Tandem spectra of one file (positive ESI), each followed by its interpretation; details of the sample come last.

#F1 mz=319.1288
130.065/100 C9H8N+ indolylmethyl (quinolinium);148.061/22 C5H10NO4+;172.076/21 C11H10NO+;85.029/7 C4H5O2+;102.055/6 C4H8NO2+;280.049/6;84.045/6 C4H6NO+;236.060/5;
131.069/4;262.039/3
Likely 2-[3-(1H-indol-3-yl)propanoylamino]pentanedioic acid, O=C(O)CCC(NC(=O)CCc1c[nH]c2ccccc12)C(=O)O (C16H18N2O5, [M+H]+). Likely class: Carboxylic acids and derivatives. It comes off at 2.6 min.
Ranked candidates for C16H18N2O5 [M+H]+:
  0.74 2-[3-(1H-indol-3-yl)propanoylamino]pentanedioic acid, O=C(O)CCC(NC(=O)CCc1c[nH]c2ccccc12)C(=O)O
  0.04 2-(3-indol-1-ylpropanoylamino)pentanedioic acid, O=C(O)CCC(NC(=O)CCn1ccc2ccccc21)C(=O)O
  0.22 not listed

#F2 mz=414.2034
120.081/100 C8H10N+;176.107/64 C11H14NO+;221.129/58 C12H17N2O2+;249.124/31 C13H17N2O3+;166.087/29 C9H12NO2+;267.134/23 C13H19N2O4+;74.060/16 C3H8NO+;85.029/14 C4H5O2+;
189.040/14;186.092/8 C12H12NO+
[M+H]+ of C22H27N3O5; probably Phe-Thr-Phe, CC(O)C(NC(=O)C(N)Cc1ccccc1)C(=O)NC(Cc1ccccc1)C(=O)O or a near isomer. Likely class: Polypeptides. It comes off at 2.6 min.
Ranked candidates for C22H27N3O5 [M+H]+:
  0.74 Phe-Thr-Phe, CC(O)C(NC(=O)C(N)Cc1ccccc1)C(=O)NC(Cc1ccccc1)C(=O)O
  0.26 not listed

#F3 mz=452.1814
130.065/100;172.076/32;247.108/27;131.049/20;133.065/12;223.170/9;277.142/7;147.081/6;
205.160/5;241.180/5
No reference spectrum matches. Formula candidates: C24H26N3O6+ (score 0.34, explains 100%). Fragments with one fitting formula: 130.065 C9H8N+. It comes off at 2.7 min.

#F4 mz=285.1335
170.060/100;85.029/99 C4H5O2+;207.102/94 C12H15O3+;165.055/49 C9H9O3+;225.113/47 C12H17O4+;167.071/39 C9H11O3+;123.081/34 C8H11O+;249.112/32 C14H17O4+;
141.091/27 C8H13O2+;267.123/23 C14H19O5+
C14H21O6+; most likely C14H20O6 as [M+H]+. No structure assigned. It comes off at 2.7 min.
Ranked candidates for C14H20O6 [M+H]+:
  0.21 Cc1c(CCCC(C)O)oc(CCC(=O)O)c1C(=O)O
  0.79 not listed

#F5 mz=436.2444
166.087/100 C9H12NO2+;224.129/78 C12H18NO3+;164.107/73 C10H14NO+;349.213/52 C19H29N2O4+;280.118/42 C14H18NO5+;144.066/39 C6H10NO3+;436.244/39 precursor;405.203/33 C21H29N2O6+;
220.097/29 C12H14NO3+;206.118/19 C12H16NO2+
C22H34N3O6+; most likely C22H33N3O6 as [M+H]+. No structure assigned. This scan alone may not settle the call. It comes off at 2.7 min.

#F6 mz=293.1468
293.147/100 precursor;169.059/14 C5H10N2NaO3+;276.121/12 C13H19NNaO4+;152.032/12 C5H7NNaO3+;151.048/10 C5H8N2NaO2+;123.053/4 C4H8N2NaO+;124.037/2 C4H7NNaO2+;248.126/1 C12H19NNaO3+;
120.081/1 C8H10N+;275.133/1
A weak lead: FA 8:1 amide of glutamine, C13H22N2O4, [M+Na]+. It comes off at 2.7 min.

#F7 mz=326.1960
123.081/100 C8H11O+;326.196/80 precursor;85.029/31 C4H5O2+;95.086/25 C7H11+;183.102/24 C10H15O3+;60.081/16 C3H10N+;165.091/7 C10H13O2+;144.102/7 C7H14NO2+;
145.050/6 C6H9O4+;93.070/5 C7H9+
A weak lead: CAR 10:3;O, C17H27NO5, [M+H]+. It comes off at 2.7 min.

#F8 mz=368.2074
368.207/100 precursor;85.029/95 C4H5O2+;119.086/32 C9H11+;189.091/25 C12H13O2+;60.081/24 C3H10N+;161.096/22 C11H13O+;147.081/19 C10H11O+;105.070/12 C8H9+;
107.049/10 C7H7O+;144.102/8 C7H14NO2+
A weak lead: CAR 12:4;O2, C19H29NO6, [M+H]+. It comes off at 2.7 min.

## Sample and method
Source: Homo sapiens
Instrument: Q Exactive
Extract: methanol
Clinical group: healthy
Material: urine
Method: C18 positive ESI, Q Exactive
Study: Amerindians UrbanizationGradient
